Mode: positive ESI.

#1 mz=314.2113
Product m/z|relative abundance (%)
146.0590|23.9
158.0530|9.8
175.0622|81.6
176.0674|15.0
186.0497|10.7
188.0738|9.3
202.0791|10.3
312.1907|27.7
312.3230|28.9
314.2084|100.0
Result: C20H28NO2+; most likely C20H27NO2 as [M+H]+. No structure assigned. It comes off at 7.3 min.

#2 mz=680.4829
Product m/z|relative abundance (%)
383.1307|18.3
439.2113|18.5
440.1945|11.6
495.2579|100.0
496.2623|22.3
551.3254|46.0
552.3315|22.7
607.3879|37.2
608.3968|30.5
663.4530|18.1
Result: Tentative composition C42H67NO4P+. Class: Organic phosphoric acids and derivatives. It comes off at 8.0 min.
Peak assignments: m/z 440.1945 C25H31NO4P+; m/z 551.3254 C34H48O4P+; m/z 607.3879 C38H56O4P+ loss of C4H11N; m/z 663.4530 C42H64O4P+ loss of NH3

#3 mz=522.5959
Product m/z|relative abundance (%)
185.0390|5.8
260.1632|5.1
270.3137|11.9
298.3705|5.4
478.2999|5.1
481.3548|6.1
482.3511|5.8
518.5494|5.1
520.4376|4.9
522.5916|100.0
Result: Tentative composition C36H76N+. This scan alone may not settle the call. It comes off at 7.7 min.

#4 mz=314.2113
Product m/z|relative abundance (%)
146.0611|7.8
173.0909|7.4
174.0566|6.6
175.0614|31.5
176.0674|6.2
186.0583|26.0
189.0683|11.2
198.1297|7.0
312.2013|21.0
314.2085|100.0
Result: Composition C20H28NO2+; not identified further. This scan alone may not settle the call. It comes off at 7.7 min.

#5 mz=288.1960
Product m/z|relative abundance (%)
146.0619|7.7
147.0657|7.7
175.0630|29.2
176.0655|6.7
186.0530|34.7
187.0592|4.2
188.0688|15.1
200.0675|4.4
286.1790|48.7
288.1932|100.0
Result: Composition C18H26NO2+; not identified further. It comes off at 7.5 min.

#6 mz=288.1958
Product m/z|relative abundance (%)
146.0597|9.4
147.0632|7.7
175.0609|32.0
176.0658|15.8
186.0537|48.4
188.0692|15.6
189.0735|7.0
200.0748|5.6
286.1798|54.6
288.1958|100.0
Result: Composition C18H26NO2+; not identified further. It comes off at 7.8 min.

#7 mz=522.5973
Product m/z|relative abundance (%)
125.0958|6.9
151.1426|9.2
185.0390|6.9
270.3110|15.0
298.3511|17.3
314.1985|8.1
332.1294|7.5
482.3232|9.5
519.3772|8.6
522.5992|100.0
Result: Tentative composition C36H76N+. It comes off at 7.8 min.

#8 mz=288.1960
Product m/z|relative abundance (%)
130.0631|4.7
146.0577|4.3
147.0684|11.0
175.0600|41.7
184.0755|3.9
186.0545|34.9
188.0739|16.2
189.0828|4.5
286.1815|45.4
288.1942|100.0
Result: Composition C18H26NO2+; not identified further. This scan alone may not settle the call. It comes off at 7.8 min.

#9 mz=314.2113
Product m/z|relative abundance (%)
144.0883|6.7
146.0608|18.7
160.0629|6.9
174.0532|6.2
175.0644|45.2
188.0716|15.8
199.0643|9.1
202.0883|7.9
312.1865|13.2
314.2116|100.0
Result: C20H28NO2+; most likely C20H27NO2 as [M+H]+. No structure assigned. It comes off at 7.2 min.

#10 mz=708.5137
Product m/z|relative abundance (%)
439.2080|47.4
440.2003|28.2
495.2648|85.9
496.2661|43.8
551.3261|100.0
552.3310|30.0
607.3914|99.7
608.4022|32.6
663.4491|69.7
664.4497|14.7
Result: Precursor loses C2H7N to 663.4491. Formula candidates: C37H75NO9P+, score 0.08. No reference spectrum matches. It comes off at 8.1 min.

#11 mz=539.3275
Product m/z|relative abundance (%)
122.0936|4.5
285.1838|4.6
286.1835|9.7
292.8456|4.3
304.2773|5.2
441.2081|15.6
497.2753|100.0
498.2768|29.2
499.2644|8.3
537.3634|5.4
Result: C31H49NaO4P+; most likely C31H49O4P as [M+Na]+. No structure assigned. Another ion of the same compound would help confirm this. It comes off at 7.5 min.
Peak assignments: m/z 497.2753 C28H43NaO4P+ loss of C3H6

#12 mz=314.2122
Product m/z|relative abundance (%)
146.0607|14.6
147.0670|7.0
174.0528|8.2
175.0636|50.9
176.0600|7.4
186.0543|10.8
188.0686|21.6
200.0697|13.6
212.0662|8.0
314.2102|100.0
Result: C20H28NO2+; most likely C20H27NO2 as [M+H]+. No structure assigned. It comes off at 7.5 min.
Peak assignments: m/z 146.0607 C9H8NO+; m/z 174.0528 C10H8NO2+; m/z 186.0543 C11H8NO2+; m/z 188.0686 C11H10NO2+; m/z 200.0697 C12H10NO2+; m/z 314.2102 C20H28NO2+ (precursor)
Structure candidates for C20H27NO2 [M+H]+, most likely first: 11% 1-hydroxy-2-[(Z)-undec-4-enyl]quinolin-4-one, CCCCCCC=CCCCc1cc(=O)c2ccccc2n1O; 89% not listed

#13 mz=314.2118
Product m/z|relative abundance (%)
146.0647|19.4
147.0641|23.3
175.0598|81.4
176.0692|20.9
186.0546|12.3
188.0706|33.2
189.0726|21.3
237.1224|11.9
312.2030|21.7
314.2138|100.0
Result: Composition C20H28NO2+; not identified further. This scan alone may not settle the call. Some main peaks are unassigned, so the spectrum may be mixed. It comes off at 7.7 min.

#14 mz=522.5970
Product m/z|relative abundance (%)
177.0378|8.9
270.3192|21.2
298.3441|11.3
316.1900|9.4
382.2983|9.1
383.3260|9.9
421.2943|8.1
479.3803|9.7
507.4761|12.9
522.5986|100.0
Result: Tentative composition C36H76N+. This scan alone may not settle the call. It comes off at 7.7 min.

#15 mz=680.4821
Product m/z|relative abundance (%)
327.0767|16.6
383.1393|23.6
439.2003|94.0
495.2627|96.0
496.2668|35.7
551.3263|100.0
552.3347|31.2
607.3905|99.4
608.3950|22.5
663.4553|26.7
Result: Likely Tris(2,4-di-tert-butylphenyl)phosphate, CC(C)(C)c1ccc(OP(=O)(Oc2ccc(C(C)(C)C)cc2C(C)(C)C)Oc2ccc(C(C)(C)C)cc2C(C)(C)C)c(C(C)(C)C)c1 (C42H63O4P, [M+NH4]+). Class: Organic phosphoric acids and derivatives. It comes off at 8.1 min.
Peak assignments: m/z 383.1393 C22H24O4P+; m/z 439.2003 C26H32O4P+; m/z 495.2627 C30H40O4P+; m/z 551.3263 C34H48O4P+; m/z 607.3905 C38H56O4P+ loss of C4H11N; m/z 663.4553 C42H64O4P+ loss of NH3
Structure candidates for C42H63O4P [M+NH4]+, most likely first: 84% Tris(2,4-di-tert-butylphenyl)phosphate, CC(C)(C)c1ccc(OP(=O)(Oc2ccc(C(C)(C)C)cc2C(C)(C)C)Oc2ccc(C(C)(C)C)cc2C(C)(C)C)c(C(C)(C)C)c1; 16% not listed

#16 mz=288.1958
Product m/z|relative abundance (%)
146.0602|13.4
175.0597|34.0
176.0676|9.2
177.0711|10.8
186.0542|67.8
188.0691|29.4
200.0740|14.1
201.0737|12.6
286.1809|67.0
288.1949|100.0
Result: Composition C18H26NO2+; not identified further. This scan alone may not settle the call. It comes off at 7.8 min.

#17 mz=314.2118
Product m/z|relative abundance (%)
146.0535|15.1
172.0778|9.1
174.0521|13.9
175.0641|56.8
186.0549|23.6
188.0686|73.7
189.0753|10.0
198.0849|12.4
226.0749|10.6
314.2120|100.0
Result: C20H28NO2+; most likely C20H27NO2 as [M+H]+. No structure assigned. Class: Quinolines and derivatives. It comes off at 7.7 min.
Peak assignments: m/z 186.0549 C11H8NO2+; m/z 188.0686 C11H10NO2+; m/z 314.2120 C20H28NO2+ (precursor)
Structure candidates for C20H27NO2 [M+H]+, most likely first: 34% 1-hydroxy-2-[(Z)-undec-4-enyl]quinolin-4-one, CCCCCCC=CCCCc1cc(=O)c2ccccc2n1O; 11% 1-methoxy-3-methyl-2-[(E)-non-2-enyl]quinolin-4-one, CCCCCCC=CCc1c(C)c(=O)c2ccccc2n1OC; 55% not listed

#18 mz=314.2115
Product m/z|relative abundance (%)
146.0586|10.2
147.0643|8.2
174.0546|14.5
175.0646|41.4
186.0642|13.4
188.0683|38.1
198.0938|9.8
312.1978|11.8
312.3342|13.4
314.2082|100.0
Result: C20H28NO2+; most likely C20H27NO2 as [M+H]+. No structure assigned. It comes off at 7.2 min.

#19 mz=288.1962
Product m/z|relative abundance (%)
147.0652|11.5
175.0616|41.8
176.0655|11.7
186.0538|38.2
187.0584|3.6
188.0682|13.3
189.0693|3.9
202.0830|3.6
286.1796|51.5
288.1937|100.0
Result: Composition C18H26NO2+; not identified further. It comes off at 7.6 min.

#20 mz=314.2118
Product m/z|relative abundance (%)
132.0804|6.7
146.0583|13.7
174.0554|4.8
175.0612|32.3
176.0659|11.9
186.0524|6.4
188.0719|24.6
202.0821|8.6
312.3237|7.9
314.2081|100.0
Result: C20H28NO2+; most likely C20H27NO2 as [M+H]+. No structure assigned. Class: Quinolines and derivatives. It comes off at 7.4 min.
Peak assignments: m/z 132.0804 C9H10N+; m/z 146.0583 C9H8NO+; m/z 174.0554 C10H8NO2+; m/z 186.0524 C11H8NO2+; m/z 188.0719 C11H10NO2+; m/z 314.2081 C20H28NO2+ (precursor)
Structure candidates for C20H27NO2 [M+H]+, most likely first: 15% CCCCCCCCC=CCc1[nH]c2ccccc2c(=O)c1O (in silico); 4% 1-hydroxy-2-[(Z)-undec-4-enyl]quinolin-4-one, CCCCCCC=CCCCc1cc(=O)c2ccccc2n1O; 81% not listed

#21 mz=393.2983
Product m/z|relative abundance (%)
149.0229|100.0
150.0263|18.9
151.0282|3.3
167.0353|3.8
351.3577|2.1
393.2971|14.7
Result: C22H42NaO4+; most likely C22H42O4 as [M+Na]+. No structure assigned. It comes off at 7.2 min.

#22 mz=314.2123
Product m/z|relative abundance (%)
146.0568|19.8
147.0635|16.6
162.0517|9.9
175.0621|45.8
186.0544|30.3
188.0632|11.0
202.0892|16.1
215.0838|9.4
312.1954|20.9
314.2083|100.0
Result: C20H28NO2+; most likely C20H27NO2 as [M+H]+. No structure assigned. It comes off at 7.5 min.

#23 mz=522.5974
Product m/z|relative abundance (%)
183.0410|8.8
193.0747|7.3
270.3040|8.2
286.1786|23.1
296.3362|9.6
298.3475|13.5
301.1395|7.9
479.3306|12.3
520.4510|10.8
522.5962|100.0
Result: Tentative composition C36H76N+. This scan alone may not settle the call. It comes off at 7.9 min.

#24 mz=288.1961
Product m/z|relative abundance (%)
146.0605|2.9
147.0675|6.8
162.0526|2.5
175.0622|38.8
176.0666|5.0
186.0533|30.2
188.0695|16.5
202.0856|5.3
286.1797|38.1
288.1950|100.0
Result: Composition C18H26NO2+; not identified further. It comes off at 7.1 min.

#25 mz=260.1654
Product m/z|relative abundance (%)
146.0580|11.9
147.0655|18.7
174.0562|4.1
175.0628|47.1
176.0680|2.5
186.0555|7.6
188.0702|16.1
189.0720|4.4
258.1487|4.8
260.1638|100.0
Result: C16H22NO2+; most likely C16H21NO2 as [M+H]+. No structure assigned. It comes off at 7.5 min.
Peak assignments: m/z 146.0580 C9H8NO+; m/z 174.0562 C10H8NO2+ loss of C6H14; m/z 188.0702 C11H10NO2+ loss of C5H12; m/z 260.1638 C16H22NO2+ (precursor)
Structure candidates for C16H21NO2 [M+H]+, most likely first: 38% 2-heptyl-3-hydroxy-4(1H)-Quinolone, CCCCCCCc1nc2ccccc2c(O)c1O; 62% not listed

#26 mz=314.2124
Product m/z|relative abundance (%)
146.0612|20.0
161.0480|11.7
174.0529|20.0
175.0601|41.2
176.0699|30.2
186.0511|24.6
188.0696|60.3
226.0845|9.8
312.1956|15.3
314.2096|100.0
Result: C20H28NO2+; most likely C20H27NO2 as [M+H]+. No structure assigned. It comes off at 7.3 min.
Peak assignments: m/z 146.0612 C9H8NO+; m/z 174.0529 C10H8NO2+; m/z 176.0699 C10H10NO2+; m/z 188.0696 C11H10NO2+; m/z 314.2096 C20H28NO2+ (precursor)
Structure candidates for C20H27NO2 [M+H]+, most likely first: 15% CCCCCCCCC=CCc1[nH]c2ccccc2c(=O)c1O (in silico); 4% 1-hydroxy-2-[(Z)-undec-4-enyl]quinolin-4-one, CCCCCCC=CCCCc1cc(=O)c2ccccc2n1O; 81% not listed

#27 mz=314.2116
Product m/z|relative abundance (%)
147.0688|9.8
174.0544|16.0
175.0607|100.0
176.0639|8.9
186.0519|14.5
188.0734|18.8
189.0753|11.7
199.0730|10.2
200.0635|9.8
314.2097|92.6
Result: Likely metal adduct ion. It comes off at 7.8 min.

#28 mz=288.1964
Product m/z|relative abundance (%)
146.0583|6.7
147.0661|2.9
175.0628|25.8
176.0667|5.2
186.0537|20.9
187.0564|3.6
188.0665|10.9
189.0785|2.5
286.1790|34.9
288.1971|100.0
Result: Composition C18H26NO2+; not identified further. This scan alone may not settle the call. It comes off at 7.3 min.

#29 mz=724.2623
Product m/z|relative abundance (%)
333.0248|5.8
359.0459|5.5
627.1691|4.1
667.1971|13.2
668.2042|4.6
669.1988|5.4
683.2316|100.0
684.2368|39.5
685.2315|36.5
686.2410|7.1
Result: Formula candidates: C37H42NO14+, score 0.12. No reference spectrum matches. It comes off at 7.2 min.

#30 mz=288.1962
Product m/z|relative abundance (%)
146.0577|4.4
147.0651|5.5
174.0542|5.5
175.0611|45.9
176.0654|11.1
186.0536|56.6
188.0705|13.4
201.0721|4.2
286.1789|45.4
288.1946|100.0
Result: Composition C18H26NO2+; not identified further. It comes off at 7.4 min.

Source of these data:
Sample origin: Pseudomonas aeruginosa
Acquired on: microTOF LC
Study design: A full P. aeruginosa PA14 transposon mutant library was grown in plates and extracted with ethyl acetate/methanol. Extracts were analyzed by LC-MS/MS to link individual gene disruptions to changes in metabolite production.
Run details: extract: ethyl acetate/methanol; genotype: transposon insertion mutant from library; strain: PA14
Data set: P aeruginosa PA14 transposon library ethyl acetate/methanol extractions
